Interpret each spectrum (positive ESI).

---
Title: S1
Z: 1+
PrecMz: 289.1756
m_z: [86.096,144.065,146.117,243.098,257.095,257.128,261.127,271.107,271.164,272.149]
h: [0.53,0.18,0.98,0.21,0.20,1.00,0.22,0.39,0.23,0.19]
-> Best ion formula, uncertain: C13H25N2O5+. Another ion of the same compound would help confirm this. tR 3.7 min.

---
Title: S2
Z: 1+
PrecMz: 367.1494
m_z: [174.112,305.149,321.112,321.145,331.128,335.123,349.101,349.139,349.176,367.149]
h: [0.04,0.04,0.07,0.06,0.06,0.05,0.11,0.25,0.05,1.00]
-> The ion is C17H23N2O7+. A better scan would help confirm this. tR 2.2 min.

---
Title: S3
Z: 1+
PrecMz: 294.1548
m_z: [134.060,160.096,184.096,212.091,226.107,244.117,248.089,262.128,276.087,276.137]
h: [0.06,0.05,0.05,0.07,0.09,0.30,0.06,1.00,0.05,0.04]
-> C12H24NO7+; most likely C12H23NO7 as [M+H]+. No structure assigned. tR 1.1 min.
Assigned peaks: 262.128: C11H20NO6+ (loss of CH4O); 244.117: C11H18NO5+ (loss of CH6O2); 226.107: C11H16NO4+ (loss of CH8O3); 212.091: C10H14NO4+ (loss of C2H10O3); 184.096: C9H14NO3+ (loss of C3H10O4); 160.096: C7H14NO3+ (loss of C5H10O4); 134.060: C8H8NO+ (loss of C4H16O6)
Structure candidates for C12H23NO7 [M+H]+, most likely first: COC1OC(C)C(NC(=O)C(O)CCO)C(O)C1OC 8%; COC1OC(CO)C(O)C(O)C1CC1NCC(O)C1O 7%; none of these 85%

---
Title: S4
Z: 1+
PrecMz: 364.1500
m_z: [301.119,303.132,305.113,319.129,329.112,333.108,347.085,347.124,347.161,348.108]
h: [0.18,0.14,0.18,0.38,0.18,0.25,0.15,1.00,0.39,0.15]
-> Best ion formula, uncertain: C17H22N3O6+. Another ion of the same compound would help confirm this. tR 2.2 min.

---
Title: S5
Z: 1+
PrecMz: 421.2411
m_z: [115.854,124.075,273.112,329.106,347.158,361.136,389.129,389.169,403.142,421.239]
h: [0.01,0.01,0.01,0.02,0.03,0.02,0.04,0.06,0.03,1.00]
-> Best ion formula, uncertain: C18H38NaO9+. Another ion of the same compound would help confirm this. tR 4.4 min.

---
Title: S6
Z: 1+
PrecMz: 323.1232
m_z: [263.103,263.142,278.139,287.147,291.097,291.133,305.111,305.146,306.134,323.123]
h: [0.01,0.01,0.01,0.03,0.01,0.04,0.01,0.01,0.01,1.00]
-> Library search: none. No confident formula. Losses from the precursor: H2O to 305.111, HCl to 287.147. tR 4.1 min.

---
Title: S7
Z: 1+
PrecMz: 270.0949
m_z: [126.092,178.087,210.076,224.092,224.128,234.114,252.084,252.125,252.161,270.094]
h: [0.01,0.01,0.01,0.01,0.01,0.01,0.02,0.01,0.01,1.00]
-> The ion is C10H17NNaO6+. Another ion of the same compound would help confirm this. tR 1.7 min.

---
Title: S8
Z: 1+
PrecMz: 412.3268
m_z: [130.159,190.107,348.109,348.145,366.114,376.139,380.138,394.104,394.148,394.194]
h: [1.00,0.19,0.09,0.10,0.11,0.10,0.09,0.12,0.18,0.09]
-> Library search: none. No confident formula. Small ions: 130.159 C8H20N+. tR 2.6 min.

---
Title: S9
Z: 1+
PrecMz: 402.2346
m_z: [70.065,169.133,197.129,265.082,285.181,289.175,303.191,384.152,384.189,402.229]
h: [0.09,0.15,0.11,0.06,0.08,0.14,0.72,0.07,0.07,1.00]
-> C17H32N5O6+; most likely C17H31N5O6 as [M+H]+. No structure assigned. Class: Polypeptides. A better scan would help confirm this. tR 3.0 min.
Assigned peaks: 402.229: precursor; 303.191: C14H27N2O5+ (loss of C3H5N3O); 289.175: C13H25N2O5+ (loss of C4H7N3O); 197.129: C10H17N2O2+; 169.133: C9H17N2O+; 70.065: C4H8N+
Structure candidates for C17H31N5O6 [M+H]+, most likely first: COC(=O)C(CC(C)C)NC(=O)C(CCC(N)=O)NC(=O)C(N)CCC(N)=O (in silico) 7%; CCC(C)C(NC(=O)C(CCC(N)=O)NC(=O)C(N)CCC(N)=O)C(=O)OC (in silico) 4%; none of these 89%

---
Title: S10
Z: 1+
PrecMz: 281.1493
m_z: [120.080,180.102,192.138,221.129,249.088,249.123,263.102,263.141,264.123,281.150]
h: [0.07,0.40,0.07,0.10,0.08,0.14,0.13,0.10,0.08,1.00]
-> C14H21N2O4+; most likely C14H20N2O4 as [M+H]+. No structure assigned. tR 3.4 min.
Assigned peaks: 281.150: precursor; 264.123: C14H18NO4+ (loss of NH3); 249.123: C13H17N2O3+ (loss of CH4O); 192.138: C12H18NO+ (loss of C2H3NO3); 180.102: C10H14NO2+ (loss of C4H7NO2); 120.080: C8H10N+ (loss of C6H11NO4)
Structure candidates for C14H20N2O4 [M+H]+, most likely first: COC(=O)C(Cc1ccccc1)NC(=O)C(N)C(C)O (in silico) 15%; none of these 85%

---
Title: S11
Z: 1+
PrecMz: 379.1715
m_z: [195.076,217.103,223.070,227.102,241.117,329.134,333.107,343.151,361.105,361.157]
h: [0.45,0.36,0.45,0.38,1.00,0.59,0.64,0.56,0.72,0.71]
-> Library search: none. No confident formula. tR 1.5 min.

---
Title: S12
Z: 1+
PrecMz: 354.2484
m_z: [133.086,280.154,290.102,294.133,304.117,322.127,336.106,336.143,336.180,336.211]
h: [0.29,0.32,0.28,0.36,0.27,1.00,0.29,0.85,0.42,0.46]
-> Best ion formula, uncertain: C16H36NO7+. Another ion of the same compound would help confirm this. tR 3.7 min.

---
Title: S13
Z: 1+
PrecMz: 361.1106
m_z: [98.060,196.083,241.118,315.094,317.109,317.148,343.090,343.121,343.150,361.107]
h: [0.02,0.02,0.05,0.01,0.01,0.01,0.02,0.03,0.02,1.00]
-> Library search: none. No confident formula. Small ions: 98.060 C5H8NO+. tR 1.3 min.

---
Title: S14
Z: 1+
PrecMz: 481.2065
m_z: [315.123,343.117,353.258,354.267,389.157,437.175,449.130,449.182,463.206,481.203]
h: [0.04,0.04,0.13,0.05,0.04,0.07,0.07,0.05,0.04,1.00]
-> Best ion formula, uncertain: C24H33O10+. Another ion of the same compound would help confirm this. tR 6.6 min.

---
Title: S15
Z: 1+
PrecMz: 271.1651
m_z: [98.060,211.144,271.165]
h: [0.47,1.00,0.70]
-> Best ion formula, uncertain: C13H23N2O4+. Class: Carboxylic acids and derivatives. tR 3.8 min.
Assigned peaks: 271.165: precursor; 211.144: C11H19N2O2+ (loss of C2H4O2); 98.060: C5H8NO+ (loss of C8H15NO3)

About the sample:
Source given for the study: environmental samples
Instrument: LTQ Orbitrap Elite
Sample metadata: method: LC-MS/MS positive mode, LTQ Orbitrap Elite; setting: surf zone; site: Border Field; extract: PPL solid-phase extraction; latitude and longitude as deposited: 32.54 N, 117.13 W; material: seawater or river water
Title: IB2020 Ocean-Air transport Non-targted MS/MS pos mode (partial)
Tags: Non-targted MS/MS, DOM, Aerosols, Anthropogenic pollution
